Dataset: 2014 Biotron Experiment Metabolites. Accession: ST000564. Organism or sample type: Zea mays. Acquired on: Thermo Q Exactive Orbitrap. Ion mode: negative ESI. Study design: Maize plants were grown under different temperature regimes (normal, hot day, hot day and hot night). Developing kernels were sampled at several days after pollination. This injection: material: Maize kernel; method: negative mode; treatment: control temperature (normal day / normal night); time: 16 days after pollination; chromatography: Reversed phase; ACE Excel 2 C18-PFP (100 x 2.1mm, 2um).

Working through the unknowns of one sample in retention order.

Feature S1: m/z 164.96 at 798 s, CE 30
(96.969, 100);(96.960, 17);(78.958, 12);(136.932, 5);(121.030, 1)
Reads as inorganic or metal-containing ion. Estimated probability 0.80.

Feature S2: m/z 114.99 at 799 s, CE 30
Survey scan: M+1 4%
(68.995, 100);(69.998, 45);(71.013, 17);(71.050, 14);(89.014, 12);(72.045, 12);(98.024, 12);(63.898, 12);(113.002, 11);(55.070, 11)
Formula: undetermined. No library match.

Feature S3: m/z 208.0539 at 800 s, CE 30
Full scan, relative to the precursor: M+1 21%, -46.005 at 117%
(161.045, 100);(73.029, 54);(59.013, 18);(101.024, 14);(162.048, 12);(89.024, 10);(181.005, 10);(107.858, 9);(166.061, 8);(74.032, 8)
Composition C7H11O7-; not identified further. What was isolated is the M+1 isotope of that ion. Estimated probability 0.90.

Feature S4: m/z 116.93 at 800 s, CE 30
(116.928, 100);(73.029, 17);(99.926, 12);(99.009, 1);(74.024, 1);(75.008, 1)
Formula: undetermined. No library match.

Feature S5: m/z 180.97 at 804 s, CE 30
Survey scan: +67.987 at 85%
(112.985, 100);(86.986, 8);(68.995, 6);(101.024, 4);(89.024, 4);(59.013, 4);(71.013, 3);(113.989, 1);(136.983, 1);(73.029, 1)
Reads as inorganic or metal-containing ion. Estimated probability 0.80.

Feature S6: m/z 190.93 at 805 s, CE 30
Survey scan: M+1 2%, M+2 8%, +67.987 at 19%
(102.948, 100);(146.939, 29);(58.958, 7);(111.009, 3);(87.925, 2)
Reads as inorganic or metal-containing ion. Estimated probability 0.80.

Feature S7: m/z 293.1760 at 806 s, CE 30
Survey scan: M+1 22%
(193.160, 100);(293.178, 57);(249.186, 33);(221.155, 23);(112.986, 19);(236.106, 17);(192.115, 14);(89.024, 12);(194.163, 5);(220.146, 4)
Fragments with one fitting formula: 89.024 C3H5O3-. Formula: undetermined. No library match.

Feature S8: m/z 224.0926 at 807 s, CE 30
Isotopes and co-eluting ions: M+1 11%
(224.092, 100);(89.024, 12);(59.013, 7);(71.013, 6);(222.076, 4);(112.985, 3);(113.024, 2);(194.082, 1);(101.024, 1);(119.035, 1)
Fragments with one fitting formula: 119.035 C4H7O4-, 113.024 C5H5O3-, 89.024 C3H5O3-. Commonly read as 113.024 (hexuronic acid or hexose fragment), 89.024 (lactate), though other structures fit. Formula: undetermined. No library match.
